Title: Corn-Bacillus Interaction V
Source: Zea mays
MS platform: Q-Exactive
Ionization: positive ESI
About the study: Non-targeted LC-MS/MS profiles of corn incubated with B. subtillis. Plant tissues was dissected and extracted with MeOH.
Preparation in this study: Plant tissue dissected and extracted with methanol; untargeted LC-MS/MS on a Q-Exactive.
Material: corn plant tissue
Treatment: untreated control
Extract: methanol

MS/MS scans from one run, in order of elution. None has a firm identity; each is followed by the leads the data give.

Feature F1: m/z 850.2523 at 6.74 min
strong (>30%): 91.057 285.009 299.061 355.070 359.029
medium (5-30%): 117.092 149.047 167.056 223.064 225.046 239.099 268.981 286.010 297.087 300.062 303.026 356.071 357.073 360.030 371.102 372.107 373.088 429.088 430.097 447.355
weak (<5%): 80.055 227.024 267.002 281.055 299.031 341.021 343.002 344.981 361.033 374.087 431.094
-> Reads as siloxane background ion.

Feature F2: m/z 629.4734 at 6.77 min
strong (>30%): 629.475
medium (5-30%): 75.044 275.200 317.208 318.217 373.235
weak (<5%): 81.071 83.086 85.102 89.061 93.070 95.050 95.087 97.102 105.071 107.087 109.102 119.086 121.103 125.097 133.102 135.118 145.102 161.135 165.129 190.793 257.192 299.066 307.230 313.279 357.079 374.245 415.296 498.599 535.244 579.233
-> Ion formula probably C37H66NaO6+.
Peak formulas, by exact mass: m/z 75.044 C3H7O2+; m/z 81.071 C6H9+; m/z 83.086 C6H11+; m/z 85.102 C6H13+; m/z 95.087 C7H11+; m/z 109.102 C8H13+; m/z 119.086 C9H11+; m/z 275.200 C18H27O2+; m/z 317.208 C18H30NaO3+; m/z 373.235 C21H34NaO4+; m/z 374.245 C21H35NaO4+•; m/z 629.475 precursor

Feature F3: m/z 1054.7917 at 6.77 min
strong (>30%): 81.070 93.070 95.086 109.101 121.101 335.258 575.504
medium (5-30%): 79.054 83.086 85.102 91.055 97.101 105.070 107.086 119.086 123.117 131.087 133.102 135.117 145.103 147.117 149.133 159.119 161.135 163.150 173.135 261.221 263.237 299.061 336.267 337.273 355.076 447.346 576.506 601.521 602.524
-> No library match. Formula: undetermined. Fragments with one fitting formula: 149.133 C11H17+, 147.117 C11H15+, 135.117 C10H15+, 133.102 C10H13+, 123.117 C9H15+, 119.086 C9H11+, 109.101 C8H13+, 107.086 C8H11+, 105.070 C8H9+, 97.101 C7H13+, 95.086 C7H11+, 93.070 C7H9+, 91.055 C7H7+, 85.102 C6H13+, 83.086 C6H11+, 81.070 C6H9+, 79.054 C6H7+.

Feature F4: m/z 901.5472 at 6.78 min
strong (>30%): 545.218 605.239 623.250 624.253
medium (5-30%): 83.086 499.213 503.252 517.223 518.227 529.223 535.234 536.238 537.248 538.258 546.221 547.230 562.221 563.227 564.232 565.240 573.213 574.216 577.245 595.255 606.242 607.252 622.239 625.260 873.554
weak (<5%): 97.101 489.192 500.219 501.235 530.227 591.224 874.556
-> Likely formula C55H72N4O7 ([M+H]+, ion C55H73N4O7+). Likely class: Tetrapyrroles and derivatives.
Peak formulas, by exact mass: m/z 83.086 C6H11+; m/z 97.101 C7H13+; m/z 535.234 C32H31N4O4+; m/z 536.238 C29H34N3O7+; m/z 537.248 C32H33N4O4+; m/z 545.218 C33H29N4O4+; m/z 562.221 C35H32NO6+; m/z 563.227 C33H31N4O5+; m/z 573.213 C34H29N4O5+; m/z 577.245 C34H33N4O5+; m/z 591.224 C34H31N4O6+; m/z 595.255 C34H35N4O6+; m/z 605.239 C35H33N4O6+; m/z 607.252 C35H35N4O6+; m/z 623.250 C35H35N4O7+; m/z 873.554 C54H73N4O6+
Candidates for C55H72N4O7 [M+H]+, with the chance of each: C=Cc1c(C)c2cc3nc(c4c5[nH]c(cc6nc(cc1[nH]2)C(C=O)=C6CC)c(C)c5C(=O)C4(O)C(=O)OC)C(CCC(=O)OCC=C(C)CCCC(C)CCCC(C)CCCC(C)C)C3C, p=25%; not listed, p=75%

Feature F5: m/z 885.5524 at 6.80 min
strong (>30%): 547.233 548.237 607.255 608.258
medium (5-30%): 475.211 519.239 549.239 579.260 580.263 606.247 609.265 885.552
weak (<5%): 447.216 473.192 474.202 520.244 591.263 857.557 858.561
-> Likely formula C55H72N4O6 ([M+H]+, ion C55H73N4O6+). Likely class: Tetrapyrroles and derivatives.
Peak formulas, by exact mass: m/z 519.239 C32H31N4O3+; m/z 547.233 C33H31N4O4+; m/z 579.260 C34H35N4O5+; m/z 606.247 C35H34N4O6+•; m/z 607.255 C35H35N4O6+; m/z 885.552 precursor
Candidates for C55H72N4O6 [M+H]+, with the chance of each: C=CC1=C(C)C2=NC1=CC1=NC(=C(CC)C1=CO)C=c1[nH]c3c(c1C)C(=O)C(C(=O)OC)C=3C1=NC(=C2)C(C)C1CCC(=O)OCC=C(C)CCCC(C)CCCC(C)CCCC(C)C, p=30%; C=CC1=C(C)C2=NC1=CC1=NC(=CC3=NC4=C(C5=NC(=C2)C(C)C5CCC(=O)OCC=C(C)CCCC(C)CCCC(C)CCCC(C)C)C(O)(C(=O)OC)C(=O)C4=C3C)C(CC)=C1C, p=7%; C=CC1=C2C=C3N=C(C=c4[nH]c5c(c4C)C(=O)C(C(=O)OC)C=5C4=NC(=CC(=N2)C1=CO)C(C)C4CCC(=O)OCC=C(C)CCCC(C)CCCC(C)CCCC(C)C)C(CC)=C3C, p=4%; not listed, p=59%

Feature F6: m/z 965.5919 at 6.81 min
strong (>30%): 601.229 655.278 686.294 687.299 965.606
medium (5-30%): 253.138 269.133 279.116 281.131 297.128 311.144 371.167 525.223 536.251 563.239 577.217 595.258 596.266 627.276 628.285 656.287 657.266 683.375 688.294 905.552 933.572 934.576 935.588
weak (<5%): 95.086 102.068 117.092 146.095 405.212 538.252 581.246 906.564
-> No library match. Formula: undetermined. Fragments with one fitting formula: 117.092 C6H13O2+, 95.086 C7H11+.

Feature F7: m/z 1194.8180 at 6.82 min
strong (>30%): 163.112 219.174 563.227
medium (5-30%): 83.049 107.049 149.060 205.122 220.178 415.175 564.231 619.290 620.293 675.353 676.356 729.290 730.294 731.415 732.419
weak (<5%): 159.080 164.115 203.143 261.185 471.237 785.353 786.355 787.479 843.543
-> [M+NH4]+ of C73H108O12, probably Antioxidant 1010, CC(C)(C)c1cc(CCC(=O)OCC(COC(=O)CCc2cc(C(C)(C)C)c(O)c(C(C)(C)C)c2)(COC(=O)CCc2cc(C(C)(C)C)c(O)c(C(C)(C)C)c2)COC(=O)CCc2cc(C(C)(C)C)c(O)c(C(C)(C)C)c2)cc(C(C)(C)C)c1O.
Peak formulas, by exact mass: m/z 83.049 C5H7O+; m/z 107.049 C7H7O+ hydroxybenzyl; m/z 149.060 C9H9O2+; m/z 163.112 C11H15O+; m/z 203.143 C14H19O+; m/z 205.122 C13H17O2+; m/z 219.174 C15H23O+; m/z 415.175 C23H27O7+; m/z 675.353 C40H51O9+; m/z 729.290 C41H45O12+; m/z 731.415 C44H59O9+; m/z 785.353 C45H53O12+
Candidates for C73H108O12 [M+NH4]+, with the chance of each: Antioxidant 1010, CC(C)(C)c1cc(CCC(=O)OCC(COC(=O)CCc2cc(C(C)(C)C)c(O)c(C(C)(C)C)c2)(COC(=O)CCc2cc(C(C)(C)C)c(O)c(C(C)(C)C)c2)COC(=O)CCc2cc(C(C)(C)C)c(O)c(C(C)(C)C)c2)cc(C(C)(C)C)c1O, p=84%; not listed, p=16%

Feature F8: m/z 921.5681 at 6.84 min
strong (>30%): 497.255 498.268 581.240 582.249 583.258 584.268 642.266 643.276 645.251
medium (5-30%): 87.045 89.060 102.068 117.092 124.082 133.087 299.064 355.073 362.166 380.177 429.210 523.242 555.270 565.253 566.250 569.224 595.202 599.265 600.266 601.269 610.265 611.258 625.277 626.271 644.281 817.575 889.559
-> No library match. Formula: undetermined. Fragments with one fitting formula: 89.060 C4H9O2+, 87.045 C4H7O2+. Often a marker: 89.060 (polyethylene glycol unit); isomers are possible.

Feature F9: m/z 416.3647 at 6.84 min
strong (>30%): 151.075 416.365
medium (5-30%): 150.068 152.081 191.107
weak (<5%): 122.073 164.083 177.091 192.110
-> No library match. Formula candidates: C24H51NO2P+ (85% of fragment height).

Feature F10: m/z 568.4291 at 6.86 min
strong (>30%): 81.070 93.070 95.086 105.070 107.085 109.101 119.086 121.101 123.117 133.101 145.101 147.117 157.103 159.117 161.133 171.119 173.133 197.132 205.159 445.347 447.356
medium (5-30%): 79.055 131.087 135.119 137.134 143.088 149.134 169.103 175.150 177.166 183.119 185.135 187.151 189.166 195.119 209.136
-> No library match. Formula candidates: C31H58N3O6+ (88% of fragment height). Fragments with one fitting formula: 173.133 C13H17+, 161.133 C12H17+, 159.117 C12H15+, 147.117 C11H15+, 145.101 C11H13+, 133.101 C10H13+, 123.117 C9H15+, 119.086 C9H11+, 109.101 C8H13+, 107.085 C8H11+, 105.070 C8H9+, 95.086 C7H11+, 93.070 C7H9+, 81.070 C6H9+, 79.055 C6H7+.

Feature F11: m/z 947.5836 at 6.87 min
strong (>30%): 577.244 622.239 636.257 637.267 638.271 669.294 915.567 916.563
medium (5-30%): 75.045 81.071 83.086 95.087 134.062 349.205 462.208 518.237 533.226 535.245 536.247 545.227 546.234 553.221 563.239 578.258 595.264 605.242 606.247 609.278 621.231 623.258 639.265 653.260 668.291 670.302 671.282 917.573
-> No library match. Formula: undetermined. Losses from the precursor: CH2O to 917.573. Fragments with one fitting formula: 83.086 C6H11+, 81.071 C6H9+, 75.045 C3H7O2+.

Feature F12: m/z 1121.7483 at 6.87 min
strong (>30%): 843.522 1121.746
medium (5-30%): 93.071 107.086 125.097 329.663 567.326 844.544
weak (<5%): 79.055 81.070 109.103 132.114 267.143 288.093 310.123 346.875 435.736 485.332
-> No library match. Formula: undetermined. Fragments with one fitting formula: 132.114 C5H14N3O+, 107.086 C8H11+, 93.071 C7H9+, 81.070 C6H9+, 79.055 C6H7+.

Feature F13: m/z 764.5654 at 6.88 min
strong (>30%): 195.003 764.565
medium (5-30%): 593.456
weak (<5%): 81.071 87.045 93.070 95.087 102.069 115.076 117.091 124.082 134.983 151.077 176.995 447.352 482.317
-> Composition C42H79NNaO9+; not identified further. This ion alone may not settle the call.

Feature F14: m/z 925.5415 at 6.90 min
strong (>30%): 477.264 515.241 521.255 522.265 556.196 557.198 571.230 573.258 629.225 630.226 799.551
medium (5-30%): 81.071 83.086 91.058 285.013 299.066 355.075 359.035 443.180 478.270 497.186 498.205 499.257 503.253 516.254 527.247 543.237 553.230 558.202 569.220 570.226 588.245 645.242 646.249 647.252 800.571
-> Ion formula probably C55H74N4NaO7+. This ion alone may not settle the call.
Peak formulas, by exact mass: m/z 81.071 C6H9+; m/z 83.086 C6H11+; m/z 522.265 C34H36NO4+; m/z 553.230 C31H34N2NaO6+; m/z 569.220 C35H32NNaO5+•; m/z 571.230 C33H32N4NaO4+; m/z 588.245 C34H35N3NaO5+; m/z 629.225 C36H34N2NaO7+; m/z 646.249 C36H37N3NaO7+; m/z 800.571 C53H74N3O3+

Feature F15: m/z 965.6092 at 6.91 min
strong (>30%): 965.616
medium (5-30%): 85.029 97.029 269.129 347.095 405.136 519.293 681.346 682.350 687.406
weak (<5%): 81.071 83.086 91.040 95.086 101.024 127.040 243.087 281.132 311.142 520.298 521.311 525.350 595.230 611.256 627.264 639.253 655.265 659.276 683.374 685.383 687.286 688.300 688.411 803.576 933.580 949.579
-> Ion formula probably C51H91NaO13P+. This scan alone may not settle the call.
Peak formulas, by exact mass: m/z 81.071 C6H9+; m/z 83.086 C6H11+; m/z 85.029 C4H5O2+; m/z 91.040 C3H7O3+; m/z 95.086 C7H11+; m/z 97.029 C5H5O2+; m/z 101.024 C4H5O3+; m/z 243.087 C11H15O6+; m/z 281.132 C22H17+; m/z 595.230 C27H41NaO11P+; m/z 611.256 C28H45NaO11P+; m/z 639.253 C29H45NaO12P+; m/z 933.580 C50H87NaO12P+; m/z 949.579 C50H87NaO13P+; m/z 965.616 precursor
